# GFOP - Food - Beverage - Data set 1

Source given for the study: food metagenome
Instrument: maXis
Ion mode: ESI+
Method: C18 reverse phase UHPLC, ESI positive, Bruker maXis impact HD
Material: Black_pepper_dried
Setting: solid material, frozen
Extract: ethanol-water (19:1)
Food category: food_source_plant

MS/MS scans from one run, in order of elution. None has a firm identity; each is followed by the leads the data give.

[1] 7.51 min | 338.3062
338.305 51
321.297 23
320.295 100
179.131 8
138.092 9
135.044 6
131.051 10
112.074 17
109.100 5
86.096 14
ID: Precursor loses H2O to 320.295. Tentative formulas, best first: C21H40NO2+ (38% of fragment height). Top candidate: [M+H]+ of C21H39NO2. If C21H40NO2+: main product ions: 320.295 C21H38NO+, 86.096 C5H12N+.

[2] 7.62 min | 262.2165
262.216 66 C17H28NO+ precursor
152.105 8
151.099 56 C9H13NO+•
138.089 8
134.097 6 C9H12N+
112.075 26 C6H10NO+
107.049 100 C7H7O+
105.044 7
86.097 6
79.054 7 C6H7+
ID: A weak lead: FA 12:3 amide of piperidine, C17H27NO, [M+H]+. (p = 0.82)

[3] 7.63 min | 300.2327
300.232 100 C20H30NO+ precursor
253.237 6
252.230 4
166.122 3 C10H16NO+
138.090 3 C8H12NO+
117.069 6 C9H9+
112.076 5 C6H10NO+
91.055 11 C7H7+
86.097 7 C5H12N+
ID: Ion C20H30NO+, likely [M+H]+ of C20H29NO; structure open. (p = 0.79).
Chance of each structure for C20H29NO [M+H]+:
9-phenyl-1-piperidin-1-ylnon-8-en-1-one, O=C(CCCCCCC=Cc1ccccc1)N1CCCCC1, p=0.27
not listed, p=0.73

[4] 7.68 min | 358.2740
358.274 11 C23H36NO2+ precursor
147.081 4 C10H11O+
136.048 10
135.044 100
133.066 5
131.084 11
131.049 8 C9H7O+
129.069 4
112.075 4
98.062 4
ID: Ion formula probably C23H36NO2+. (p = 0.82)

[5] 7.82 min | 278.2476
278.248 100 C18H32NO+ precursor
276.228 24
165.114 44 C10H15NO+•
154.124 19
150.091 19 C9H12NO+
107.086 22 C8H11+
98.059 58 C5H8NO+
95.086 31 C7H11+
95.048 17 C6H7O+
93.070 24 C7H9+
ID: A weak lead: FA 14:3 amide of isobutylamine, C18H31NO, [M+H]+. (p = 0.60)

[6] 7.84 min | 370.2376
370.238 74 C23H32NO3+ precursor
285.148 6 C18H21O3+ loss of C5H11N
248.201 10 C16H26NO+
161.060 7 C10H9O2+
136.046 7
135.044 100
131.049 9 C9H7O+
112.075 7 C6H10NO+
98.096 10 C6H12N+
86.096 6 C5H12N+
ID: [M+H]+ of C23H31NO3; best candidate, uncertain: O=C(C=CCCCCCCC=Cc1ccc2c(c1)OCO2)N1CCCCC1. Class: Benzodioxoles. (p = 0.59).
Chance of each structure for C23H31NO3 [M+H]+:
O=C(C=CCCCCCCC=Cc1ccc2c(c1)OCO2)N1CCCCC1, p=0.59
not listed, p=0.41

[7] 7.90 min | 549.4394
304.226 9 C19H30NO2+
288.225 2
287.218 21
287.148 3
286.214 100 C17H29NNaO+
286.144 13
264.233 6 C17H30NO+
201.054 3
ID: A weak lead: FA 12:2 amide of piperidine, C17H29NO, [2M+Na]+. Another ion of the same compound would help confirm this. (p = 0.69)

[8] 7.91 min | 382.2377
382.238 100 C24H32NO3+ precursor
311.163 3 C20H23O3+ loss of C4H9N
283.170 5 C19H23O2+ loss of C5H9NO
187.077 4
175.075 3 C11H11O2+
161.060 10 C10H9O2+
136.047 6
135.044 70
131.049 15 C9H7O+
98.060 9 C5H8NO+
ID: Tentatively O=C(C=CC=CCCCCCCC=Cc1ccc2c(c1)OCO2)N1CCCC1 or a related isomer (C24H31NO3, [M+H]+). Class: Benzodioxoles. (p = 0.60).
Chance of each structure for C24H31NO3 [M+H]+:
O=C(C=CC=CCCCCCCC=Cc1ccc2c(c1)OCO2)N1CCCC1, p=0.60
CC(C)CNC(=O)C=CC=CCCCCC=CC=Cc1ccc2c(c1)OCO2 (in silico), p=0.03
not listed, p=0.37
